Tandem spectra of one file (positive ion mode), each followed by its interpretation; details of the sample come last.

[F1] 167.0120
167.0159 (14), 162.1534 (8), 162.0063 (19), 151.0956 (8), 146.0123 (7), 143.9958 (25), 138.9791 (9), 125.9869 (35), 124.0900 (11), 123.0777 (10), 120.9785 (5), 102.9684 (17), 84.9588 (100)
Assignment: Likely inorganic or metal-containing ion. Observed at 4.5 min.

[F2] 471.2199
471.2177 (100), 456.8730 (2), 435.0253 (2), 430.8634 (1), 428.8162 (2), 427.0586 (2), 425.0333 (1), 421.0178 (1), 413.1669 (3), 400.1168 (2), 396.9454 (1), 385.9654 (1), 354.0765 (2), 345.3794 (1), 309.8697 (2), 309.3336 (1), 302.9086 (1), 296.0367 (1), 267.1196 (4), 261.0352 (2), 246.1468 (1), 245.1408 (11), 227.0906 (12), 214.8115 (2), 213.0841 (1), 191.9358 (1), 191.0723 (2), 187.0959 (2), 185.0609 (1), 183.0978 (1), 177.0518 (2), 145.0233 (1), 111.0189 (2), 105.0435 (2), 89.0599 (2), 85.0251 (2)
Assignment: Ion formula C21H36NaO10+; adduct and structure open. A better scan would help confirm this. Observed at 4.3 min.

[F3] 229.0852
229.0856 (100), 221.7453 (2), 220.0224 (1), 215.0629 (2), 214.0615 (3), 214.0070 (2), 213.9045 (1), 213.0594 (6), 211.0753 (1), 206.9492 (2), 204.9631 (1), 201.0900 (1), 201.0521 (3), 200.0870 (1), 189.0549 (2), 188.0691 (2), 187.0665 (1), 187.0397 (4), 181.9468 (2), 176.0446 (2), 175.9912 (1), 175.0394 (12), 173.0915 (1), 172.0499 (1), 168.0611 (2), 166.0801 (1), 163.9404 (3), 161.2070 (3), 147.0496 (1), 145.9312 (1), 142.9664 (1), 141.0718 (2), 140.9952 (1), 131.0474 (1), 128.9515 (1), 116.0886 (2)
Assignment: Ion formula C14H13O3+; adduct and structure open. Observed at 4.3 min.

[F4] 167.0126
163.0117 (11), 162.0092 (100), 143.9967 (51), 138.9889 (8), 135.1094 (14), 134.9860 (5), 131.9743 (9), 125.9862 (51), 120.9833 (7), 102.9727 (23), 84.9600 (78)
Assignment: Likely inorganic or metal-containing ion. Observed at 4.6 min.

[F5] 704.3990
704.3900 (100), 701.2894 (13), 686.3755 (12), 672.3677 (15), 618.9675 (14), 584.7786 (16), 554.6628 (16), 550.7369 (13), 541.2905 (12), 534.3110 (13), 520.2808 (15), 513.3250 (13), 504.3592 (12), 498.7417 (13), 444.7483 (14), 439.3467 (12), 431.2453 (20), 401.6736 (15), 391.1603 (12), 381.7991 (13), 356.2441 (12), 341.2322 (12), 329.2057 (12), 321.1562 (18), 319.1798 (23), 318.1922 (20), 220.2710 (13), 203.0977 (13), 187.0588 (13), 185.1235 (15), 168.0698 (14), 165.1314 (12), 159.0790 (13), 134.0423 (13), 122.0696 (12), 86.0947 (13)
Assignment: Ion C34H54N7O9+, likely [M+H]+ of C34H53N7O9; structure open. A better scan would help confirm this. Observed at 4.5 min.
Fragment ions: 319.1798 = C21H23N2O+ | 391.1603 = C18H23N4O6+ | 439.3467 = C20H47N4O6+ | 534.3110 = C23H44N5O9+ | 672.3677 = C33H50N7O8+ loss of CH4O | 704.3900 = C34H54N7O9+ precursor

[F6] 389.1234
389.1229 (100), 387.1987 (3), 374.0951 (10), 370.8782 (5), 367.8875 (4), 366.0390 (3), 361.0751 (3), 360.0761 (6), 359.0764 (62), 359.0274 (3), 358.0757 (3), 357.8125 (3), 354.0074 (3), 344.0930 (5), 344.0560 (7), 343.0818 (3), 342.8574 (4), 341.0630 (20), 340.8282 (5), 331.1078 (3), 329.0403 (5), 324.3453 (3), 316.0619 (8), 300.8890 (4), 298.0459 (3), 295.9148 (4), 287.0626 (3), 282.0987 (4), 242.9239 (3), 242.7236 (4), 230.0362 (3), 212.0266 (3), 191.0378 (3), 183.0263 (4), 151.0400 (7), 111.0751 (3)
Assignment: Ion C20H21O8+, likely [M+H]+ of C20H20O8; structure open. Likely class: Flavonoids. Observed at 4.6 min.
Fragment ions: 151.0400 = C8H7O3+ | 341.0630 = C18H13O7+ loss of C2H8O | 343.0818 = C18H15O7+ loss of C2H6O | 359.0764 = C18H15O8+ loss of C2H6 | 389.1229 = C20H21O8+ precursor

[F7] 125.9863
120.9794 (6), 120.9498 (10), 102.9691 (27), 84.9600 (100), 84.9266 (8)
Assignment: Tentative composition C3H6Cl2N+. A better scan would help confirm this. Observed at 4.3 min.
Fragment ions: 84.9600 = CH3Cl2+ loss of C2H3N

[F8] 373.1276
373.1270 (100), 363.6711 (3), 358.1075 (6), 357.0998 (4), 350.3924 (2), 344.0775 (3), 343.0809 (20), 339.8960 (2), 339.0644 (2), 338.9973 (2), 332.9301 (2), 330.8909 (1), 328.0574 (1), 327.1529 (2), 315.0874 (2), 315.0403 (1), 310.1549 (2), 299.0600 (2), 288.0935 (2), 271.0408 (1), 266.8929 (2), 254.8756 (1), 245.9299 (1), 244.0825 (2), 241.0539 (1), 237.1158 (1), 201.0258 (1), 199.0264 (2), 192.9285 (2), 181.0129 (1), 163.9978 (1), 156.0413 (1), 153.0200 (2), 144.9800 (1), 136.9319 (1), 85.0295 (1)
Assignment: Ion C20H21O7+, likely [M+H]+ of C20H20O7; structure open. Likely class: Flavonoids. Observed at 4.6 min.
Fragment ions: 85.0295 = C4H5O2+ | 181.0129 = C8H5O5+ | 315.0874 = C17H15O6+ loss of C3H6O | 343.0809 = C18H15O7+ loss of C2H6 | 373.1270 = C20H21O7+ precursor

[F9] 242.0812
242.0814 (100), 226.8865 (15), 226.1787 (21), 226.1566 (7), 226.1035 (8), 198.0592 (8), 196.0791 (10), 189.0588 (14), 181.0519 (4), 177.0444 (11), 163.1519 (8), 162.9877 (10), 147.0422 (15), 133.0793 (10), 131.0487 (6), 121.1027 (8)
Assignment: Ion formula C14H12NO3+; adduct and structure open. A better scan would help confirm this. Observed at 4.3 min.

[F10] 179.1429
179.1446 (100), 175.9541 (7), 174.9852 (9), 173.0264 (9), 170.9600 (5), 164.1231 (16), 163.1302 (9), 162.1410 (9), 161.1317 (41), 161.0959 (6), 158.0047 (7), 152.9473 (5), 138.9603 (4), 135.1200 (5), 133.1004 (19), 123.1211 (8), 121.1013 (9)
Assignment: Ion C12H19O+, likely [M+H]+ of C12H18O; structure open. Observed at 4.4 min.

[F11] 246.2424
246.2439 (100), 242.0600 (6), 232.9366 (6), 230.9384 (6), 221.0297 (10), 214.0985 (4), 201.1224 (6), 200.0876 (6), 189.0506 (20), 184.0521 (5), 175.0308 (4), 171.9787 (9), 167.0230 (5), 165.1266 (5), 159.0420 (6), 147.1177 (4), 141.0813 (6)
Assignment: Tentative composition C14H32NO2+. A better scan would help confirm this. Observed at 4.3 min.

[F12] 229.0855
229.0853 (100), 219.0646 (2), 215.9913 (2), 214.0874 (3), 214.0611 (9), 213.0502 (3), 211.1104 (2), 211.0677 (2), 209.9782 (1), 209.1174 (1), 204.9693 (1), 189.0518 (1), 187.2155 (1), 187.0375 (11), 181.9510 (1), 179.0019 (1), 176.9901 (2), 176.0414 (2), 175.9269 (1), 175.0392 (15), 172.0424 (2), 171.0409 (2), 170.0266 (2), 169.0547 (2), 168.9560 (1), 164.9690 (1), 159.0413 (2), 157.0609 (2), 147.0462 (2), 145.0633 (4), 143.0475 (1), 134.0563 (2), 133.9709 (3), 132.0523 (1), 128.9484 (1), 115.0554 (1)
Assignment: Ion C14H13O3+, likely [M+H]+ of C14H12O3; structure open. Likely class: Coumarins and derivatives. Observed at 4.4 min.
Fragment ions: 115.0554 = C9H7+ | 145.0633 = C10H9O+ loss of C4H4O2 | 175.0392 = C10H7O3+ loss of C4H6 | 187.0375 = C11H7O3+ loss of C3H6 | 229.0853 = C14H13O3+ precursor

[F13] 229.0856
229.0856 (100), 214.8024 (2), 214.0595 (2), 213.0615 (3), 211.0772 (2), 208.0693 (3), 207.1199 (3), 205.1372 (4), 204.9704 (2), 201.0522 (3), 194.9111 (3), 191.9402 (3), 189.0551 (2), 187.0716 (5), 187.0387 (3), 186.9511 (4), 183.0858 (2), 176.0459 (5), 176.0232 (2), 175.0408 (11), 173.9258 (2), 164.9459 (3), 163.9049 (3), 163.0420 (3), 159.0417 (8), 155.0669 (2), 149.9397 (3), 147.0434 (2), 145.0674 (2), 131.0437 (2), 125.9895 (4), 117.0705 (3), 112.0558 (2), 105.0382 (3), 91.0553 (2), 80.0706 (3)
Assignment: Ion formula C14H13O3+; adduct and structure open. Observed at 4.3 min.

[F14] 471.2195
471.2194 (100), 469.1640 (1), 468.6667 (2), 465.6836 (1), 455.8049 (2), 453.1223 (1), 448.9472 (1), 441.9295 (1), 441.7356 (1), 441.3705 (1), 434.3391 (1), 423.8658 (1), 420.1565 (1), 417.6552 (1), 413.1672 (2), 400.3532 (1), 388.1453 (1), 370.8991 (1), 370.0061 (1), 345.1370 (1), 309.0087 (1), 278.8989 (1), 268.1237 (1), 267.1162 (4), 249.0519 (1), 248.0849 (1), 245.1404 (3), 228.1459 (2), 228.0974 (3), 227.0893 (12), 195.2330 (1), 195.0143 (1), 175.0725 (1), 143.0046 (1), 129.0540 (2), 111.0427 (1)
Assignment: Tentative composition C21H36NaO10+. A better scan would help confirm this. Observed at 4.3 min.

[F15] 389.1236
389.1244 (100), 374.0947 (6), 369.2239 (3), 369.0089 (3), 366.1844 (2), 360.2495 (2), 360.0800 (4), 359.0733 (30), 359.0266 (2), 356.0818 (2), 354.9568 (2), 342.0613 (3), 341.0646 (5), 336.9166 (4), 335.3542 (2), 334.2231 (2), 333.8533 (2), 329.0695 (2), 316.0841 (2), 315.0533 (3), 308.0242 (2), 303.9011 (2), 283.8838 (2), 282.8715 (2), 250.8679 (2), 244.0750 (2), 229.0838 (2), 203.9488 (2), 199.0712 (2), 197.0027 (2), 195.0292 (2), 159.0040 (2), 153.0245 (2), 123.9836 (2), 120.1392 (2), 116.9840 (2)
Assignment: Ion C20H21O8+, likely [M+H]+ of C20H20O8; structure open. Likely class: Flavonoids. Observed at 4.4 min.
Fragment ions: 195.0292 = C9H7O5+ | 229.0838 = C14H13O3+ | 341.0646 = C18H13O7+ loss of C2H8O | 359.0733 = C18H15O8+ loss of C2H6 | 389.1244 = C20H21O8+ precursor
Possible structures for C20H20O8 [M+H]+ (probability): 0.10 5-Demethylnobiletin, COc1ccc(-c2cc(=O)c3c(O)c(OC)c(OC)c(OC)c3o2)cc1OC | 0.06 UNII-8YB4C23QVN, COc1ccc(-c2cc(=O)c3c(OC)c(OC)c(O)c(OC)c3o2)cc1OC | 0.84 not listed

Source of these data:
Source: Citrus sinensis
Instrument: maXis 4G
Preparation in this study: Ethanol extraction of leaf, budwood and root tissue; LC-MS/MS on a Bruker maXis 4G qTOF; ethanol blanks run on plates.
Extract: ethanol
Dataset: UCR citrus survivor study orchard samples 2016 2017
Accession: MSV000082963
